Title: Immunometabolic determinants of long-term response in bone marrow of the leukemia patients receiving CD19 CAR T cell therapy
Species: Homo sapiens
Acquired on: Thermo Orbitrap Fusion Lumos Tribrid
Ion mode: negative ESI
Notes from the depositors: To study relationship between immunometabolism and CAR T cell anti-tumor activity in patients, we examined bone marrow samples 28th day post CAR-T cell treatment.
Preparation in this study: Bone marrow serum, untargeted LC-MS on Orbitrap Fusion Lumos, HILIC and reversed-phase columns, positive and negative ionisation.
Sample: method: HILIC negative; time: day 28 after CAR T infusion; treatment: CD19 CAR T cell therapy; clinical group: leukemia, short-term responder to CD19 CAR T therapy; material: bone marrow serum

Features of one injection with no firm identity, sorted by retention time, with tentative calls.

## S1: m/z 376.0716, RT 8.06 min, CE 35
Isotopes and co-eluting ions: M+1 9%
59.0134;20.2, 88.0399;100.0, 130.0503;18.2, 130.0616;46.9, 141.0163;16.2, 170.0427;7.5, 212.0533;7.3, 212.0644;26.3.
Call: By mass alone: 130.0503 C5H8NO3-, 88.0399 C3H6NO2-, 59.0134 C2H3O2-. No formula scored well. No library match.

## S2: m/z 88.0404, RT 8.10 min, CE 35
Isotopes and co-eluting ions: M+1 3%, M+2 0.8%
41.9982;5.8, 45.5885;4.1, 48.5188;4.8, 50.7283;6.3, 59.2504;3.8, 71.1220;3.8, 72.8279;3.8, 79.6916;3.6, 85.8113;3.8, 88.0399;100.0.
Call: Ion formula C3H6NO2-; adduct and structure open. This scan alone may not settle the call.

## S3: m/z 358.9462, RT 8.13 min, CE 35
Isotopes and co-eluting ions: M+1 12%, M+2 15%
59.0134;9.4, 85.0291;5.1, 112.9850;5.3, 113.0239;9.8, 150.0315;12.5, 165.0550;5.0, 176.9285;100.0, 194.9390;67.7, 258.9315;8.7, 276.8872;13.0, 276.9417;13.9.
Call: Likely inorganic or metal-containing ion.
